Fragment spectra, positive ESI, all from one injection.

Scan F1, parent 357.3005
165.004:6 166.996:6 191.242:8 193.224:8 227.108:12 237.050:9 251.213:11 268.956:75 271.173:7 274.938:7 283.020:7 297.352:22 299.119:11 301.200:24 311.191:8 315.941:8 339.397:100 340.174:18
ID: Ion formula probably C21H41O4+. This scan alone may not settle the call. Observed at 19.5 min.

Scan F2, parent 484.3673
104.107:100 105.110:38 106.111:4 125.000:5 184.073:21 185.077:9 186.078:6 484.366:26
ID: Ion formula probably C24H53NO6P+. The selected precursor is its M+2 isotope peak. Confidence 0.53. Observed at 19.7 min.

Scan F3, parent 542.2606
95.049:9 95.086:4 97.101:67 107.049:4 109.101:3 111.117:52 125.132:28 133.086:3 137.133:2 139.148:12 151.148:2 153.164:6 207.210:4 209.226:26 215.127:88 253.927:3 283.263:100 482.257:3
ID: Fragments with one fitting formula: 125.132 C9H17+, 111.117 C8H15+, 97.101 C7H13+. Ranked ion formulas (unconfirmed): C26H40NO11+ (score 0.75, explains 93%); C27H44NO6S2+ (score 0.13, explains 95%). The first would be C26H36O11 as [M+NH4]+. Observed at 20.0 min.

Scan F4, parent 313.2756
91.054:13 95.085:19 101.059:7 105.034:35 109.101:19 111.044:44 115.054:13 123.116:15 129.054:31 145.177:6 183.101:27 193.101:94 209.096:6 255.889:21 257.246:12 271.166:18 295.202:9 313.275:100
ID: Fragments with one fitting formula: 111.044 C6H7O2+, 109.101 C8H13+, 95.085 C7H11+. Observed at 20.3 min.

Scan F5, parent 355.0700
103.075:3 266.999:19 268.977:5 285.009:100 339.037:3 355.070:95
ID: Reads as siloxane background ion. Confidence 0.95. Observed at 20.4 min.

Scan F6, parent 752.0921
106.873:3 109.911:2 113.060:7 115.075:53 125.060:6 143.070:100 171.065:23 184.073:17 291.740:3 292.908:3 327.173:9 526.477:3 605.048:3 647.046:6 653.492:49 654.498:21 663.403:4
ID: Fragments with one fitting formula: 143.070 C7H11O3+, 115.075 C6H11O2+, 113.060 C6H9O2+. Observed at 20.4 min.

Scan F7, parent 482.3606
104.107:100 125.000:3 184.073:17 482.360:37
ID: Probably LPC O-16:0, C24H52NO6P, as [M+H]+. Confidence 0.84. Observed at 20.6 min.

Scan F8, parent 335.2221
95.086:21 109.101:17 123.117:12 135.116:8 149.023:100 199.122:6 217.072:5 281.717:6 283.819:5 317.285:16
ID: Assigned ions: 149.023 C8H5O3+, 123.117 C9H15+, 109.101 C8H13+, 95.086 C7H11+. Ion formula probably C20H31O4+. Confidence 0.68. Observed at 20.8 min.

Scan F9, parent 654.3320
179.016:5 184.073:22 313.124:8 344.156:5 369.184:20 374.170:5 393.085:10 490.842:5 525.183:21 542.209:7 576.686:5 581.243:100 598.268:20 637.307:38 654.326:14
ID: Losses from the precursor: NH3 to 637.307, C4H8 to 598.268. Ion formula probably C33H54NO8P2+. Confidence 0.58. Observed at 21.1 min.

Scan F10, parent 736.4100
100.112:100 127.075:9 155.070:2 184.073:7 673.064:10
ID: Fragments with one fitting formula: 127.075 C7H11O2+, 100.112 C6H14N+. Ranked ion formulas (unconfirmed): C35H62NO15+ (score 0.49, explains 82%). Observed at 21.7 min.

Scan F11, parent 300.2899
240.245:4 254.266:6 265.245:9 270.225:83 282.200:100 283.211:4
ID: The ion is C18H38NO2+. Much of the strong signal is not assigned to this ion. Observed at 21.7 min.

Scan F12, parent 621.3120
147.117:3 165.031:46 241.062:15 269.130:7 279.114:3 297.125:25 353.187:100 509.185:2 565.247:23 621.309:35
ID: Main product ions: 353.187 C19H30O4P+, 165.031 C5H10O4P+. Ion formula probably C33H51O7P2+. Confidence 0.58. Observed at 21.7 min.
Possible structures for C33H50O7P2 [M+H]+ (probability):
  CC(C)(C)c1ccc(OP2(=O)OCC3(CO2)COP(=O)(c2ccc(C(C)(C)C)cc2C(C)(C)C)OC3)c(C(C)(C)C)c1 (in silico) (0.14)
  something else (0.86)

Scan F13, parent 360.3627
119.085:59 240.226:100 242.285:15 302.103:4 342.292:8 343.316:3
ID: Fragments: 242.285 C16H36N+, 119.085 C9H11+. The ion is C25H46N+. Observed at 21.7 min.

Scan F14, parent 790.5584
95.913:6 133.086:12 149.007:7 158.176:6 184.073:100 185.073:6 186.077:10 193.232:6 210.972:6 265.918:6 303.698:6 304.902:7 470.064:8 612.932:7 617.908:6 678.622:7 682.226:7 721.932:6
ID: Ion formula probably C42H81NO10P+. Class: Glycerophospholipids. Confidence 0.85. Observed at 21.8 min.

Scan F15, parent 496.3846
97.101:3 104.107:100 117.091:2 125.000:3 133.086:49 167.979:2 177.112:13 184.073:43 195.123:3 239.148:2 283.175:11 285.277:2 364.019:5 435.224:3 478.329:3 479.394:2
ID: Fragments with one fitting formula: 133.086 C6H13O3+, 104.107 C5H14NO+. Commonly read as 133.086 (polyethylene glycol unit), 104.107 (choline), though other structures fit. Observed at 21.9 min.

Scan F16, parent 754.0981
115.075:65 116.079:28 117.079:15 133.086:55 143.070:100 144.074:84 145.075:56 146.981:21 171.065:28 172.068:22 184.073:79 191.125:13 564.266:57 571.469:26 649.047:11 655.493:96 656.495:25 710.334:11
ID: Fragments with one fitting formula: 143.070 C7H11O3+, 133.086 C6H13O3+, 115.075 C6H11O2+. Commonly read as 133.086 (polyethylene glycol unit), though other structures fit. Observed at 22.0 min.

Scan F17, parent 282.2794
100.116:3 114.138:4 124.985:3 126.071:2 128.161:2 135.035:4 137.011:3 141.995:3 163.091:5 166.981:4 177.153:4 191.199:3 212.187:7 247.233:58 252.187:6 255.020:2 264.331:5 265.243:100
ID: The ion is C18H36NO+. This scan alone may not settle the call. Much of the strong signal is not assigned to this ion. Observed at 22.0 min.

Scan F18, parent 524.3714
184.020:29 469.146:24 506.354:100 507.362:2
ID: The ion is C26H55NO7P+. This scan alone may not settle the call. Observed at 22.1 min.

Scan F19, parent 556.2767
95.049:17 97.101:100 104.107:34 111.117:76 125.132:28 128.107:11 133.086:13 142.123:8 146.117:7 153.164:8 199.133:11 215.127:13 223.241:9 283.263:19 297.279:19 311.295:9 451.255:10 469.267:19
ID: Fragments with one fitting formula: 111.117 C8H15+, 104.107 C5H14NO+, 97.101 C7H13+. Commonly read as 104.107 (choline), though other structures fit. Ranked ion formulas (unconfirmed): C27H42NO11+ (score 0.37, explains 100%). Observed at 22.1 min.

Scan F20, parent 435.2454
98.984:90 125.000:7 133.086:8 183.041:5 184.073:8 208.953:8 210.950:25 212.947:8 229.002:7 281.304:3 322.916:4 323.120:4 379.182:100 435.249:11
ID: Losses from the precursor: C4H8 to 379.182. Fragments with one fitting formula: 133.086 C6H13O3+. Observed at 22.3 min.

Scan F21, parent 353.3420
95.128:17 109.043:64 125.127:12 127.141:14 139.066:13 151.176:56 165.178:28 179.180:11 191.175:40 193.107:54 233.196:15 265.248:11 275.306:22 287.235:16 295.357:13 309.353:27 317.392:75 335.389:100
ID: Losses from the precursor: CO2 to 309.353. The ion is C23H45O2+. This scan alone may not settle the call. Observed at 22.4 min.

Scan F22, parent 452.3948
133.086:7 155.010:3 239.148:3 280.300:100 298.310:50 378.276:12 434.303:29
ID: Ion formula probably C24H54NO6+. Observed at 22.5 min.

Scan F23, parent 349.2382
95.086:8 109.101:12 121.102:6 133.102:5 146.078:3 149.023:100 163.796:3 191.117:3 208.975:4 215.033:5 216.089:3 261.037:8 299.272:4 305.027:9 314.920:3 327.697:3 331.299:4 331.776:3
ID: Likely formula C21H32O4 ([M+H]+, ion C21H33O4+). This scan alone may not settle the call. Confidence 0.77. Observed at 22.6 min.

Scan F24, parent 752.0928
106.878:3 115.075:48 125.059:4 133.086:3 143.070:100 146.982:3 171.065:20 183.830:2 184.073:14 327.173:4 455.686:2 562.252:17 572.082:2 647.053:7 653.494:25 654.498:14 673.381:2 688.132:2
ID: Fragments with one fitting formula: 143.070 C7H11O3+, 115.075 C6H11O2+. Ranked ion formulas (unconfirmed): C30H26NO22+ (score 0.23, explains 58%). Observed at 22.6 min.

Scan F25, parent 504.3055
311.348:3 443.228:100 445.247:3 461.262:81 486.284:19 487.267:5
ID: The ion is C23H48NNaO7P+. This scan alone may not settle the call. Much of the strong signal is not assigned to this ion. Observed at 22.7 min.

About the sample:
Sample origin: Homo sapiens
MS platform: LTQ Orbitrap Velos
Study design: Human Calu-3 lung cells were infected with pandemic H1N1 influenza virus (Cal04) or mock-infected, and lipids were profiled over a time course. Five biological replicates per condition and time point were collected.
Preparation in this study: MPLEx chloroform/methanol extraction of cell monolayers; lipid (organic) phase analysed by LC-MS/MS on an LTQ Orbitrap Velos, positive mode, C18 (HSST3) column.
Time: 24 h
Extract: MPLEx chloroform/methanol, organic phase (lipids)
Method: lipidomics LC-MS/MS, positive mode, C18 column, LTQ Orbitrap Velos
Strain: Calu-3
Material: cultured lung cells, lipid extract
Treatment: mock infection
Data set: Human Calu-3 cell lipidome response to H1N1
